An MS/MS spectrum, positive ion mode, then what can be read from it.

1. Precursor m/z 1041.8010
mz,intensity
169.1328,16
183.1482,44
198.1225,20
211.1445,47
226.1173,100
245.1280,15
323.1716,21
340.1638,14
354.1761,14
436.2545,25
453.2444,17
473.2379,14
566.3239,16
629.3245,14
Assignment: No confident match or formula. Retention 5.0 min.

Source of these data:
Source: Homo sapiens
MS platform: maXis
Extract: methanol-water (4:1)
Method: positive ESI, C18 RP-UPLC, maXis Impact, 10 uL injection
Material: breast milk
Clinical group: healthy
Keywords: breast milk, GNPS, SEED CMI
MassIVE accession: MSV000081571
